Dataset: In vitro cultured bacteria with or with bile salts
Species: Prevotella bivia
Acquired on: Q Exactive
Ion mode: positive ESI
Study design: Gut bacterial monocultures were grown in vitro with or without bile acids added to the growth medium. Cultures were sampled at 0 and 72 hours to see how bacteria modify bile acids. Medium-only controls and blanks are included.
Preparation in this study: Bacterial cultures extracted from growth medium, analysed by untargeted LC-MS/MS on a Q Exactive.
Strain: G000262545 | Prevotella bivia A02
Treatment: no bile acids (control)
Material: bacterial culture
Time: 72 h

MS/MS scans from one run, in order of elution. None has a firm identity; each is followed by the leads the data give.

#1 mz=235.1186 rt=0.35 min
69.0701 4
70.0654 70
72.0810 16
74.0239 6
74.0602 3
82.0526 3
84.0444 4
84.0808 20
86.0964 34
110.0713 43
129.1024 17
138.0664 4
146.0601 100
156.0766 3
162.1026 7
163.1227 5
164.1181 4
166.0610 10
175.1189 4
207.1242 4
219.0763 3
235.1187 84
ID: The ion is C11H15N4O2+. A better scan would help confirm this. Estimated probability 0.95.
Peak formulas, by exact mass: m/z 70.0654 C4H8N+ | m/z 72.0810 C4H10N+ | m/z 74.0239 C2H4NO2+ | m/z 84.0808 C5H10N+ | m/z 86.0964 C5H12N+ | m/z 110.0713 C5H8N3+ | m/z 146.0601 C9H8NO+ loss of C2H7N3O | m/z 162.1026 C9H12N3+ loss of C2H3NO2 | m/z 163.1227 C10H15N2+ loss of CN2O2 | m/z 166.0610 C7H8N3O2+ loss of C4H7N | m/z 207.1242 C10H15N4O+ loss of CO | m/z 235.1187 C11H15N4O2+ (precursor)

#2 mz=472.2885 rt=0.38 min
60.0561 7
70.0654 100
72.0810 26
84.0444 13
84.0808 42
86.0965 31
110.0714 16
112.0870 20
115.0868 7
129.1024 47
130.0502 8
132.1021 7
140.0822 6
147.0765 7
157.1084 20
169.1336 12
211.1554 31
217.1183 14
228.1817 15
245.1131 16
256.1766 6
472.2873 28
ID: Ion C20H38N7O6+, likely [M+H]+ of C20H37N7O6; structure open. Estimated probability 0.84.
Ranked candidates for C20H37N7O6 [M+H]+: CC(C)C(NC(=O)C(N)CCCNC(=N)N)C(=O)N1CCCC1C(=O)NC(C(=O)O)C(C)O (in silico) 14% | not listed 86%
Peak formulas, by exact mass: m/z 70.0654 C4H8N+ | m/z 72.0810 C4H10N+ | m/z 84.0444 C4H6NO+ | m/z 84.0808 C5H10N+ | m/z 86.0965 C5H12N+ | m/z 110.0714 C5H8N3+ | m/z 112.0870 C5H10N3+ | m/z 115.0868 C5H11N2O+ | m/z 129.1024 C6H13N2O+ | m/z 130.0502 C5H8NO3+ | m/z 132.1021 C6H14NO2+ | m/z 140.0822 C6H10N3O+ | m/z 147.0765 C5H11N2O3+ | m/z 157.1084 C6H13N4O+ | m/z 169.1336 C9H17N2O+ | m/z 211.1554 C10H19N4O+ | m/z 217.1183 C9H17N2O4+ | m/z 228.1817 C10H22N5O+ | m/z 245.1131 C10H17N2O5+ | m/z 256.1766 C11H22N5O2+ | m/z 472.2873 C20H38N7O6+ (precursor)

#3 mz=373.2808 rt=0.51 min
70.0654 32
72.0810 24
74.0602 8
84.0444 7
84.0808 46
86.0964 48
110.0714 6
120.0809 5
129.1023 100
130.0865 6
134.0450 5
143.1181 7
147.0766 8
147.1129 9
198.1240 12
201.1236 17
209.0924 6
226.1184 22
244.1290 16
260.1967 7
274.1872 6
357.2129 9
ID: [M+H]+ of C18H36N4O4; a weak lead is Lys-Ile-Leu, CCC(C)C(NC(=O)C(N)CCCCN)C(=O)NC(CC(C)C)C(=O)O or something close to it. Estimated probability 0.51.
Peak formulas, by exact mass: m/z 70.0654 C4H8N+ | m/z 72.0810 C4H10N+ | m/z 74.0602 C3H8NO+ | m/z 84.0444 C4H6NO+ | m/z 84.0808 C5H10N+ | m/z 86.0964 C5H12N+ | m/z 110.0714 C5H8N3+ | m/z 120.0809 C8H10N+ | m/z 129.1023 C6H13N2O+ | m/z 130.0865 C6H12NO2+ | m/z 134.0450 C4H8NO4+ | m/z 143.1181 C7H15N2O+ | m/z 147.0766 C5H11N2O3+ | m/z 147.1129 C6H15N2O2+ | m/z 198.1240 C9H16N3O2+ | m/z 201.1236 C9H17N2O3+ | m/z 244.1290 C10H18N3O4+ | m/z 260.1967 C12H26N3O3+

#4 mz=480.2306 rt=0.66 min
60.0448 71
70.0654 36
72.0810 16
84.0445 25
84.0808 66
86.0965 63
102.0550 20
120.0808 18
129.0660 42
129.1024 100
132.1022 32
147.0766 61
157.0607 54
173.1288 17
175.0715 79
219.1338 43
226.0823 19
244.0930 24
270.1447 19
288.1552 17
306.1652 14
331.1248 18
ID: Ion formula probably C18H34N5O10+. Another ion of the same compound would help confirm this. Estimated probability 0.63.
Peak formulas, by exact mass: m/z 60.0448 C2H6NO+ | m/z 70.0654 C4H8N+ | m/z 72.0810 C4H10N+ | m/z 84.0445 C4H6NO+ | m/z 84.0808 C5H10N+ | m/z 86.0965 C5H12N+ | m/z 102.0550 C4H8NO2+ | m/z 120.0808 C8H10N+ | m/z 129.0660 C5H9N2O2+ | m/z 129.1024 C6H13N2O+ | m/z 132.1022 C6H14NO2+ | m/z 147.0766 C5H11N2O3+ | m/z 157.0607 C6H9N2O3+ | m/z 173.1288 C8H17N2O2+ | m/z 175.0715 C6H11N2O4+ | m/z 219.1338 C9H19N2O4+ | m/z 226.0823 C9H12N3O4+ | m/z 244.0930 C9H14N3O5+ | m/z 270.1447 C12H20N3O4+ | m/z 288.1552 C12H22N3O5+ | m/z 306.1652 C12H24N3O6+ | m/z 331.1248 C12H19N4O7+

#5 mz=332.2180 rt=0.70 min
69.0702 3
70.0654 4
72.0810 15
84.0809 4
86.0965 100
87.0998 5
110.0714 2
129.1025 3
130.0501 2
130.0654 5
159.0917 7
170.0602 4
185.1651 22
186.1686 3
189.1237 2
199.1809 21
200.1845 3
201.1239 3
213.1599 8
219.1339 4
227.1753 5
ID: Ion C15H30N3O5+, likely [M+H]+ of C15H29N3O5; structure open. Estimated probability 0.97.
Ranked candidates for C15H29N3O5 [M+H]+: Ile-Ile-Ser, CCC(C)C(N)C(=O)NC(C(=O)NC(CO)C(=O)O)C(C)CC 9% | Ile-Leu-Ser, CCC(C)C(N)C(=O)NC(CC(C)C)C(=O)NC(CO)C(=O)O 8% | Leu-Ile-Ser, CCC(C)C(NC(=O)C(N)CC(C)C)C(=O)NC(CO)C(=O)O 7% | Leu-Leu-Ser, CC(C)CC(N)C(=O)NC(CC(C)C)C(=O)NC(CO)C(=O)O 5% | not listed 71%
Peak formulas, by exact mass: m/z 70.0654 C4H8N+ | m/z 72.0810 C4H10N+ | m/z 86.0965 C5H12N+ | m/z 130.0654 C9H8N+ | m/z 159.0917 C10H11N2+ | m/z 185.1651 C10H21N2O+ | m/z 199.1809 C11H23N2O+ | m/z 213.1599 C11H21N2O2+ | m/z 227.1753 C12H23N2O2+

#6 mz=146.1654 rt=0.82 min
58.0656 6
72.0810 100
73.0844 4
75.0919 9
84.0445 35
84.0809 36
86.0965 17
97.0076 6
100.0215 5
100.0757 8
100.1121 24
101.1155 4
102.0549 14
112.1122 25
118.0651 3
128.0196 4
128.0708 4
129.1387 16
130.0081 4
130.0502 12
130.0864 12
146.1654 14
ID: [M+H]+ of C7H19N3; best candidate, uncertain: spermidine, NCCCCNCCCN. Estimated probability 0.63.
Ranked candidates for C7H19N3 [M+H]+: spermidine, NCCCCNCCCN 63% | not listed 37%
Peak formulas, by exact mass: m/z 58.0656 C3H8N+ loss of C4H12N2 | m/z 72.0810 C4H10N+ loss of C3H10N2 | m/z 75.0919 C3H11N2+ loss of C4H9N | m/z 86.0965 C5H12N+ loss of C2H8N2 | m/z 100.1121 C6H14N+ loss of CH6N2 | m/z 129.1387 C7H17N2+ loss of NH3 | m/z 146.1654 C7H20N3+ (precursor)

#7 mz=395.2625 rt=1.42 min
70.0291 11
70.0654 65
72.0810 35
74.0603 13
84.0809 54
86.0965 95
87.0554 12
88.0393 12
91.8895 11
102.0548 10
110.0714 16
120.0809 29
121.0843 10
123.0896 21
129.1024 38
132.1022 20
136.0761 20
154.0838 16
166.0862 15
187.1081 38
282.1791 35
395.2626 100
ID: Ion C18H36N4NaO4+, likely [M+Na]+ of C18H36N4O4; structure open. Estimated probability 0.87.
Peak formulas, by exact mass: m/z 70.0291 C3H4NO+ | m/z 70.0654 C4H8N+ | m/z 72.0810 C4H10N+ | m/z 74.0603 C3H8NO+ | m/z 84.0809 C5H10N+ | m/z 86.0965 C5H12N+ | m/z 87.0554 C3H7N2O+ | m/z 88.0393 C3H6NO2+ | m/z 102.0548 C4H8NO2+ | m/z 110.0714 C5H8N3+ | m/z 120.0809 C8H10N+ | m/z 123.0896 C5H12N2Na+ | m/z 129.1024 C6H13N2O+ | m/z 132.1022 C6H14NO2+ | m/z 136.0761 C8H10NO+ | m/z 154.0838 C6H13NNaO2+ | m/z 166.0862 C9H12NO2+ | m/z 187.1081 C8H15N2O3+ | m/z 282.1791 C12H25N3NaO3+ | m/z 395.2626 C18H36N4NaO4+ (precursor)

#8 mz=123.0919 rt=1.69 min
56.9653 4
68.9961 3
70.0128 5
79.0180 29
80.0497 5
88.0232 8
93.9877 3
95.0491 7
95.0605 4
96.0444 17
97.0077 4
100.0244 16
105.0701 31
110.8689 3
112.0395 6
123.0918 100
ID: Ion formula probably C7H11N2+. The call may need more than this one scan.

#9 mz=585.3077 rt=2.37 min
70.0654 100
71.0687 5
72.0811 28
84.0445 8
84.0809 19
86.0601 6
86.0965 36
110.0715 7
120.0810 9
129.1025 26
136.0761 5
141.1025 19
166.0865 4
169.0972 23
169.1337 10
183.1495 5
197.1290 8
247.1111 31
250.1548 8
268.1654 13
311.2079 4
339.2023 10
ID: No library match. No formula scored well. Small ions: 169.1337 C9H17N2O+, 169.0972 C8H13N2O2+, 141.1025 C7H13N2O+, 136.0761 C8H10NO+, 129.1025 C6H13N2O+, 120.0810 C8H10N+, 110.0715 C5H8N3+, 86.0965 C5H12N+, 86.0601 C4H8NO+, 84.0809 C5H10N+, 84.0445 C4H6NO+, 72.0811 C4H10N+, 70.0654 C4H8N+.

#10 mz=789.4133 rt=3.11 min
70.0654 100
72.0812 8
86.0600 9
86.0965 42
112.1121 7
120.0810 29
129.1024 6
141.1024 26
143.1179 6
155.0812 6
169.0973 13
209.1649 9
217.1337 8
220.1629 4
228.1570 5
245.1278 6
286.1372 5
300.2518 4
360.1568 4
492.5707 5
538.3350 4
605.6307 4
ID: Ion formula probably C37H57N8O11+. Estimated probability 0.58.
Peak formulas, by exact mass: m/z 70.0654 C4H8N+ | m/z 72.0812 C4H10N+ | m/z 86.0600 C4H8NO+ | m/z 86.0965 C5H12N+ | m/z 112.1121 C7H14N+ | m/z 120.0810 C8H10N+ | m/z 129.1024 C6H13N2O+ | m/z 141.1024 C7H13N2O+ | m/z 143.1179 C7H15N2O+ | m/z 155.0812 C7H11N2O2+ | m/z 169.0973 C8H13N2O2+ | m/z 209.1649 C12H21N2O+ | m/z 217.1337 C13H17N2O+ | m/z 228.1570 C8H18N7O+ | m/z 245.1278 C14H17N2O2+ | m/z 300.2518 C13H30N7O+

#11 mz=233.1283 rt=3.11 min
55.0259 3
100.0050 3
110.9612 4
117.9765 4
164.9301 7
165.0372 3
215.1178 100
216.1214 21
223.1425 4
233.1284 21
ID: Ion C13H17N2O2+, likely [M+H]+ of C13H16N2O2; structure open. Estimated probability 0.84.
Peak formulas, by exact mass: m/z 215.1178 C13H15N2O+ loss of H2O | m/z 233.1284 C13H17N2O2+ (precursor)

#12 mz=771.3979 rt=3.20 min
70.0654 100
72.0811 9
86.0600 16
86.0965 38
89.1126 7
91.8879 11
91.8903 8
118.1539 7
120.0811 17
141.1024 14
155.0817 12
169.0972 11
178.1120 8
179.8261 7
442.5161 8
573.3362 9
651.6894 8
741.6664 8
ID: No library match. No formula scored well. Small ions: 169.0972 C8H13N2O2+, 155.0817 C7H11N2O2+, 141.1024 C7H13N2O+, 120.0811 C8H10N+, 86.0965 C5H12N+, 86.0600 C4H8NO+, 72.0811 C4H10N+, 70.0654 C4H8N+.

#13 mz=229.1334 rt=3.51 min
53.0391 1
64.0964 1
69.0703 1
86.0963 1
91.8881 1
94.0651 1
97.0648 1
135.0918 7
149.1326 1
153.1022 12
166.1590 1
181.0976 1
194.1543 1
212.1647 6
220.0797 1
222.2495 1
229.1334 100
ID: Ion C14H17N2O+, likely [M+H]+ of C14H16N2O; structure open. Estimated probability 0.88.
Peak formulas, by exact mass: m/z 53.0391 C4H5+ | m/z 69.0703 C5H9+ | m/z 86.0963 C5H12N+ | m/z 94.0651 C6H8N+ | m/z 97.0648 C6H9O+ | m/z 135.0918 C8H11N2+ loss of C6H6O | m/z 153.1022 C8H13N2O+ loss of C6H4 | m/z 229.1334 C14H17N2O+ (precursor)

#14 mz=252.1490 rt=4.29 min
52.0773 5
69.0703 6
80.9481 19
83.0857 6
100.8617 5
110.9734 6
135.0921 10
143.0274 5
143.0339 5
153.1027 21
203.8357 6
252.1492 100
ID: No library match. No formula scored well. Small ions: 135.0921 C8H11N2+, 83.0857 C6H11+, 69.0703 C5H9+.

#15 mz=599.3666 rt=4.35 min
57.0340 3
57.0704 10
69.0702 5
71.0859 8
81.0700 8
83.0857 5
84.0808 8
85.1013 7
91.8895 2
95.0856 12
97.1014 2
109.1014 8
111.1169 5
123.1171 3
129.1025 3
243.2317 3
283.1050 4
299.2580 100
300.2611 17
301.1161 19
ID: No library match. No formula scored well. Small ions: 109.1014 C8H13+, 95.0856 C7H11+, 85.1013 C6H13+, 84.0808 C5H10N+, 83.0857 C6H11+, 81.0700 C6H9+, 71.0859 C5H11+, 69.0702 C5H9+, 57.0704 C4H9+.

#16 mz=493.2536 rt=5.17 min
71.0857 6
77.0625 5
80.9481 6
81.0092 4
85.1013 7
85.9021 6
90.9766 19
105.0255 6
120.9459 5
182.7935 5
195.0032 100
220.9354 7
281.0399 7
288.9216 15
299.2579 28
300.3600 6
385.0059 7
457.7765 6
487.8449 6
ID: Tentatively the lipid LPG 15:0 (C21H43O9P, [M+Na]+). Estimated probability 0.51.
Peak formulas, by exact mass: m/z 71.0857 C5H11+ | m/z 85.1013 C6H13+ | m/z 195.0032 C3H9NaO6P+ | m/z 281.0399 C7H15NaO8P+ | m/z 299.2579 C18H35O3+

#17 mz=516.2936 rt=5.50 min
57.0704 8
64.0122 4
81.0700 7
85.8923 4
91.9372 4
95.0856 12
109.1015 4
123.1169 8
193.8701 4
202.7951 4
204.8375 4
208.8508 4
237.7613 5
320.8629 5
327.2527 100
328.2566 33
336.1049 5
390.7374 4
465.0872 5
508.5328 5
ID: Ion formula probably C22H47NO10P+.
Peak formulas, by exact mass: m/z 57.0704 C4H9+ | m/z 81.0700 C6H9+ | m/z 95.0856 C7H11+ | m/z 109.1015 C8H13+ | m/z 123.1169 C9H15+ | m/z 327.2527 C19H35O4+ | m/z 336.1049 C9H23NO10P+

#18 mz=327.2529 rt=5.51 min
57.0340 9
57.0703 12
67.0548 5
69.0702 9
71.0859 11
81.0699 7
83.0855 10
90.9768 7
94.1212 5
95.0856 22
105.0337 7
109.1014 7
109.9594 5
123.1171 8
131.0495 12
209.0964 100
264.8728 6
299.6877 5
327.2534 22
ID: Ion formula probably C19H35O4+. Some main peaks are unassigned, so the spectrum may be mixed.

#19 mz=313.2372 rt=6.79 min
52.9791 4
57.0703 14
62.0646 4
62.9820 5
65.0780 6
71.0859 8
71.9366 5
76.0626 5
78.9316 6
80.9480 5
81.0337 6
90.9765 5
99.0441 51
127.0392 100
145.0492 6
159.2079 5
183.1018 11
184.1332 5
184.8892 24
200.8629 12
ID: Ion C18H33O4+, likely [M+H]+ of C18H32O4; structure open. A better scan would help confirm this. Estimated probability 0.89.
Peak formulas, by exact mass: m/z 57.0703 C4H9+ | m/z 71.0859 C5H11+ | m/z 81.0337 C5H5O+ | m/z 99.0441 C5H7O2+ | m/z 127.0392 C6H7O3+ | m/z 145.0492 C6H9O4+ | m/z 183.1018 C10H15O3+

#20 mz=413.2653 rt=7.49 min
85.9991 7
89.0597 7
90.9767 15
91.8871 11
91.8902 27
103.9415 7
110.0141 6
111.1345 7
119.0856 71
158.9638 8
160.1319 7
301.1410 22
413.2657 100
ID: Ion C24H38NaO4+, likely [M+Na]+ of C24H38O4; structure open. A better scan would help confirm this. Estimated probability 0.83.
Ranked candidates for C24H38O4 [M+Na]+: Bis(2-ethylhexyl) terephthalate, CCCCC(CC)COC(=O)c1ccc(C(=O)OCC(CC)CCCC)cc1 30% | dioctyl benzene-1,4-dicarboxylate, CCCCCCCCOC(=O)c1ccc(C(=O)OCCCCCCCC)cc1 13% | bis(2-ethylhexyl) benzene-1,3-dicarboxylate, CCCCC(CC)COC(=O)c1cccc(C(=O)OCC(CC)CCCC)c1 4% | not listed 53%
Peak formulas, by exact mass: m/z 119.0856 C9H11+ | m/z 301.1410 C16H22NaO4+ | m/z 413.2657 C24H38NaO4+ (precursor)
